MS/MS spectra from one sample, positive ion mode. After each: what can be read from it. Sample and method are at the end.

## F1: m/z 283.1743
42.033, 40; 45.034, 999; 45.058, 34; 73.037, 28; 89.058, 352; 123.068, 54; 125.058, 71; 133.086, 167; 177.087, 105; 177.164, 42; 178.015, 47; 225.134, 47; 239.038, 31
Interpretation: Tentative composition C12H27O7+. This ion alone may not settle the call. (p = 0.65). Elutes at 27.0 min.
Assigned peaks: 225.134 = C9H21O6+; 133.086 = C6H13O3+; 45.034 = C2H5O+

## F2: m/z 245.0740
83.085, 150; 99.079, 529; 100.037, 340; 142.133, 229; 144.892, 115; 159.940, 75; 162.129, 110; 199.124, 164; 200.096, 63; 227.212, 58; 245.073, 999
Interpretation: Unknown. Elutes at 27.0 min.

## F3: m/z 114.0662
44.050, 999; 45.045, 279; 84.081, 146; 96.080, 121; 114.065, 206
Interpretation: Likely formula C4H7N3O ([M+H]+, ion C4H8N3O+). (p = 0.90). Elutes at 27.1 min.
Candidates for C4H7N3O [M+H]+, with the chance of each: Creatinine, CN1CC(=O)NC1=N 0.41; 5-methyl-2,5-dihydro-1H-1,2,4-triazin-6-one, CC1N=CNNC1=O 0.04; 2H-1,3-oxazole-3-carboximidamide, N=C(N)N1C=COC1 0.04; not listed 0.51
Assigned peaks: 114.065 = precursor; 44.050 = C2H6N+

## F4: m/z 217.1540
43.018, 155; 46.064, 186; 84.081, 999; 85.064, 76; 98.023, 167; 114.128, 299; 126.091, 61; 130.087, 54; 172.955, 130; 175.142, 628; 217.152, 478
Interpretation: [M+H]+ of C10H20N2O3, probably N2-acetyl,N6,N6-dimethyllysine, CC(=O)NC(CCCCN(C)C)C(=O)O. Class: Carboxylic acids and derivatives. (p = 0.70). Elutes at 27.1 min.
Candidates for C10H20N2O3 [M+H]+, with the chance of each: N2-acetyl,N6,N6-dimethyllysine, CC(=O)NC(CCCCN(C)C)C(=O)O 0.70; not listed 0.30
Assigned peaks: 217.152 = precursor; 126.091 = C7H12NO+; 114.128 = C7H16N+; 98.023 = C4H4NO2+; 85.064 = C5H9O+; 84.081 = C5H10N+; 46.064 = C2H8N+; 43.018 = C2H3O+

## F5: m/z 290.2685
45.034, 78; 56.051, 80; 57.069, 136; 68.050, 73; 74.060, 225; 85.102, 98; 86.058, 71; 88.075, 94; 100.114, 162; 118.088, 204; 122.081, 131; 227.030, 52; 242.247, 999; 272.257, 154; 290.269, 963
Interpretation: [M+H]+ of C16H35NO3; a weak lead is N,N-bis(2-hydroxyethyl)dodecan-1-amine oxide, CCCCCCCCCCCC[N+]([O-])(CCO)CCO or something close to it. Class: Organonitrogen compounds. (p = 0.50). Elutes at 27.2 min.
Candidates for C16H35NO3 [M+H]+, with the chance of each: N,N-bis(2-hydroxyethyl)dodecan-1-amine oxide, CCCCCCCCCCCC[N+]([O-])(CCO)CCO 0.38; not listed 0.62
Assigned peaks: 290.269 = precursor; 272.257 = C16H34NO2+; 242.247 = C15H32NO+; 122.081 = C4H12NO3+; 88.075 = C4H10NO+; 85.102 = C6H13+; 74.060 = C3H8NO+; 68.050 = C4H6N+; 57.069 = C4H9+; 45.034 = C2H5O+

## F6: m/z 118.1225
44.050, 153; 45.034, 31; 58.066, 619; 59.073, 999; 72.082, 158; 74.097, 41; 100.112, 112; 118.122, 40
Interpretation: [M+H]+ of C6H15NO, probably N,N-Diethylethanolamine, CCN(CC)CCO. Class: Organonitrogen compounds. (p = 0.80). Elutes at 27.3 min.
Candidates for C6H15NO [M+H]+, with the chance of each: N,N-Diethylethanolamine, CCN(CC)CCO 0.80; not listed 0.20
Assigned peaks: 118.122 = precursor; 100.112 = C6H14N+; 74.097 = C4H12N+; 72.082 = C4H10N+; 58.066 = C3H8N+; 44.050 = C2H6N+

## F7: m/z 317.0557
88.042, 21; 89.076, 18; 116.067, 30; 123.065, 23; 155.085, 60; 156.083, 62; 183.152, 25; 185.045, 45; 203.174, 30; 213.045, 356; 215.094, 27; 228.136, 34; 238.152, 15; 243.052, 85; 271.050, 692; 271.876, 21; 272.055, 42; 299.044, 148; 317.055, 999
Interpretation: Tentative formulas, best first: C13H14N2NaO4S+ (score 0.11, explains 69%). Neutral losses: H2O to 299.044, CH2O2 to 271.050. Fragments with one fitting formula: 155.085 C12H11+. Elutes at 27.4 min.

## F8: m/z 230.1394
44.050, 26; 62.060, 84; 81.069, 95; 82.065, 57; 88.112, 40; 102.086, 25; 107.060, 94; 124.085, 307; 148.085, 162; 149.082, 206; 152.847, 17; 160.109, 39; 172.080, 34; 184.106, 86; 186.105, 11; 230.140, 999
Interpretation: Ion formula C12H16N5+; adduct and structure open. A better scan would help confirm this. Elutes at 27.4 min.

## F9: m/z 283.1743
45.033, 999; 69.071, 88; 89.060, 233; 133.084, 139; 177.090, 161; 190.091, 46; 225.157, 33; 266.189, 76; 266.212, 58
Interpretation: [M+H]+ of C12H26O7; best candidate, uncertain: Hexaethylene glycol, OCCOCCOCCOCCOCCOCCO. Class: Organooxygen compounds. A better scan would help confirm this. (p = 0.66). Elutes at 27.5 min.
Candidates for C12H26O7 [M+H]+, with the chance of each: Hexaethylene glycol, OCCOCCOCCOCCOCCOCCO 0.66; not listed 0.34
Assigned peaks: 89.060 = C4H9O2+; 45.033 = C2H5O+

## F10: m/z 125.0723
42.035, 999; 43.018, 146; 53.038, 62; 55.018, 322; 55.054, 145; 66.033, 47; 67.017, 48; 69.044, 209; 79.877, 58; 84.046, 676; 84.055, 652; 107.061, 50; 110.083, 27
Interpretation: Fragments with one fitting formula: 55.054 C4H7+, 55.018 C3H3O+, 43.018 C2H3O+, 42.035 C2H4N+. Elutes at 27.6 min.

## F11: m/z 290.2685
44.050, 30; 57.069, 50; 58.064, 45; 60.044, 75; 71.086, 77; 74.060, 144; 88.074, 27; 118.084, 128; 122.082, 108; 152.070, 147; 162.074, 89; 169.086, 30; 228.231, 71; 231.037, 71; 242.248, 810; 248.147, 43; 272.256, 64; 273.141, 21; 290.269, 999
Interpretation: [M+H]+ of C16H35NO3; a weak lead is N,N-bis(2-hydroxyethyl)dodecan-1-amine oxide, CCCCCCCCCCCC[N+]([O-])(CCO)CCO or something close to it. (p = 0.50). Elutes at 27.7 min.
Candidates for C16H35NO3 [M+H]+, with the chance of each: N,N-bis(2-hydroxyethyl)dodecan-1-amine oxide, CCCCCCCCCCCC[N+]([O-])(CCO)CCO 0.29; not listed 0.71
Assigned peaks: 290.269 = precursor; 242.248 = C15H32NO+; 228.231 = C14H30NO+; 74.060 = C3H8NO+; 71.086 = C5H11+; 60.044 = C2H6NO+; 57.069 = C4H9+

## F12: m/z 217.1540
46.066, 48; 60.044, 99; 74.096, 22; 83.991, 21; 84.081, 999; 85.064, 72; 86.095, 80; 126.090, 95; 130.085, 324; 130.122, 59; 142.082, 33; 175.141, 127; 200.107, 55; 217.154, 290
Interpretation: [M+H]+ of C10H20N2O3; best candidate, uncertain: N2-acetyl,N6,N6-dimethyllysine, CC(=O)NC(CCCCN(C)C)C(=O)O. Class: Carboxylic acids and derivatives. (p = 0.67). Elutes at 27.7 min.
Candidates for C10H20N2O3 [M+H]+, with the chance of each: N2-acetyl,N6,N6-dimethyllysine, CC(=O)NC(CCCCN(C)C)C(=O)O 0.67; not listed 0.33
Assigned peaks: 217.154 = precursor; 130.122 = C7H16NO+; 85.064 = C5H9O+; 84.081 = C5H10N+; 60.044 = C2H6NO+; 46.066 = C2H8N+

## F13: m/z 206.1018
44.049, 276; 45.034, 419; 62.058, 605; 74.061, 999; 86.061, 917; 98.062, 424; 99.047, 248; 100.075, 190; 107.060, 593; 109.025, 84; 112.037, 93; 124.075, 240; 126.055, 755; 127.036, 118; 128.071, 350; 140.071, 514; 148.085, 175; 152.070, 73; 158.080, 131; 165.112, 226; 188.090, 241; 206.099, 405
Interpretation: Ion formula C8H16NO5+; adduct and structure open. (p = 0.99). Elutes at 28.0 min.
Candidates for C8H15NO5 [M+H]+, with the chance of each: 2-(Acetylamino)-2,6-Dideoxy-Alpha-Galactopyranose, CC(=O)NC1C(O)OC(C)C(O)C1O 0.25; 4-acetamido-4,6-dideoxy-galactose, CC(=O)NC1C(C)OC(O)C(O)C1O 0.05; not listed 0.70
Assigned peaks: 188.090 = C8H14NO4+; 152.070 = C8H10NO2+; 140.071 = C7H10NO2+; 128.071 = C6H10NO2+; 126.055 = C6H8NO2+; 124.075 = C7H10NO+; 100.075 = C5H10NO+; 86.061 = C4H8NO+; 45.034 = C2H5O+; 44.049 = C2H6N+

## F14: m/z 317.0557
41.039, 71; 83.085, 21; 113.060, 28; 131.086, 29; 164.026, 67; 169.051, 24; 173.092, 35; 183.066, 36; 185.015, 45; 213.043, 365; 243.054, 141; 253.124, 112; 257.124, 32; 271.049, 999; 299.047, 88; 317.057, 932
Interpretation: Neutral losses: CH2O2 to 271.049. Fragments with one fitting formula: 41.039 C3H5+. Elutes at 28.0 min.

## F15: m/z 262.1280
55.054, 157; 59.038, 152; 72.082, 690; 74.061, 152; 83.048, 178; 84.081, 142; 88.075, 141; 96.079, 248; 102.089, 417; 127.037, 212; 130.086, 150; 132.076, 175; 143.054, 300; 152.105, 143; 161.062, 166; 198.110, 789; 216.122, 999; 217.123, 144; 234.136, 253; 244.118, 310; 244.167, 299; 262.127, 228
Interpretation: Ion formula C11H20NO6+; adduct and structure open. A better scan would help confirm this. Elutes at 28.1 min.

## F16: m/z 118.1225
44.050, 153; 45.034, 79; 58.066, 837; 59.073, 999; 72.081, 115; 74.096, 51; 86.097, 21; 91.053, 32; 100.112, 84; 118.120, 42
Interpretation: [M+H]+ of C6H15NO, probably N,N-Diethylethanolamine, CCN(CC)CCO. Class: Organonitrogen compounds. (p = 0.80). Elutes at 28.1 min.
Candidates for C6H15NO [M+H]+, with the chance of each: N,N-Diethylethanolamine, CCN(CC)CCO 0.80; not listed 0.20
Assigned peaks: 100.112 = C6H14N+; 74.096 = C4H12N+; 72.081 = C4H10N+; 58.066 = C3H8N+; 45.034 = C2H5O+; 44.050 = C2H6N+

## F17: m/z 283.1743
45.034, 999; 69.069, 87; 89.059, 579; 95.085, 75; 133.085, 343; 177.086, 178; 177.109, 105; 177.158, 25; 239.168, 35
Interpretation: [M+H]+ of C12H26O7; best candidate, uncertain: Hexaethylene glycol, OCCOCCOCCOCCOCCOCCO. Class: Organooxygen compounds. (p = 0.68). Elutes at 28.2 min.
Candidates for C12H26O7 [M+H]+, with the chance of each: Hexaethylene glycol, OCCOCCOCCOCCOCCOCCO 0.68; not listed 0.32
Assigned peaks: 133.085 = C6H13O3+; 95.085 = C7H11+; 89.059 = C4H9O2+; 45.034 = C2H5O+

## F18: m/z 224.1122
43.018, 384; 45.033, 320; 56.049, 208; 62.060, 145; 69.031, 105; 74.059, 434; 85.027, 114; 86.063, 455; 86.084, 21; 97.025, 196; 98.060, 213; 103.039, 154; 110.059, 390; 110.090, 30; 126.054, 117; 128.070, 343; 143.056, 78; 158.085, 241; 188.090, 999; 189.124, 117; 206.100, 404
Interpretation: Likely formula C8H17NO6 ([M+H]+, ion C8H18NO6+). (p = 0.71). Elutes at 28.2 min.
Assigned peaks: 188.090 = C8H14NO4+; 128.070 = C6H10NO2+; 103.039 = C4H7O3+; 98.060 = C5H8NO+; 74.059 = C3H8NO+; 62.060 = C2H8NO+; 56.049 = C3H6N+; 45.033 = C2H5O+; 43.018 = C2H3O+

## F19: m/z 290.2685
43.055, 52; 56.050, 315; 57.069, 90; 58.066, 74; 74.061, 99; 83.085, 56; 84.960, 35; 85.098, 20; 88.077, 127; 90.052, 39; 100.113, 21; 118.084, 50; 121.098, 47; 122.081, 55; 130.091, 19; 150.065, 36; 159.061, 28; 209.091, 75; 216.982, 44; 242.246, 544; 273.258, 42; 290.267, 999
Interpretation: Ion formula C16H36NO3+; adduct and structure open. A better scan would help confirm this. Elutes at 28.3 min.

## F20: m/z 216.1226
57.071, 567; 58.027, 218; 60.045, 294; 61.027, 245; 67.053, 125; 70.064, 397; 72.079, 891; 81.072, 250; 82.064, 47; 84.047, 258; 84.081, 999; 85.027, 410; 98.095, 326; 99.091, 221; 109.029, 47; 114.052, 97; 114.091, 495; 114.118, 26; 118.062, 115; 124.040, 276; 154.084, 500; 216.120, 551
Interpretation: Neutral losses: C5H8O4 to 84.081. Fragments with one fitting formula: 114.091 C6H12NO+, 99.091 C5H11N2+, 84.081 C5H10N+, 60.045 C2H6NO+, 57.071 C4H9+. Elutes at 28.4 min.

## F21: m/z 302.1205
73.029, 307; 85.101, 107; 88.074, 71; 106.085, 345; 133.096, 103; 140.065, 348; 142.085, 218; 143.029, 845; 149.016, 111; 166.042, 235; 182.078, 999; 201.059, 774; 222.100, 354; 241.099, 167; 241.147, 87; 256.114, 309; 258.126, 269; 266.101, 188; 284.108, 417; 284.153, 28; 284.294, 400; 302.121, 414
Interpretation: Ion formula C11H21NNaO7+; adduct and structure open. Elutes at 28.4 min.

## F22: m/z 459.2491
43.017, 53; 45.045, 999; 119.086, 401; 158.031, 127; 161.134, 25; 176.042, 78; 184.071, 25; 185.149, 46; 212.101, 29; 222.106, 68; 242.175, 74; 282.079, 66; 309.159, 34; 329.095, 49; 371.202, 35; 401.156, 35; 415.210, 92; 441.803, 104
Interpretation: Fragments with one fitting formula: 119.086 C9H11+, 43.017 C2H3O+. Elutes at 28.5 min.

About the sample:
Source: Homo sapiens
Mass spectrometer: 6545 Q-TOF LC/MS
Dose: 8 uL injection
Dataset: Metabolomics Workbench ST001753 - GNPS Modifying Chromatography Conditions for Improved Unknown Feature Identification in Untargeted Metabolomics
Tags: GNPS
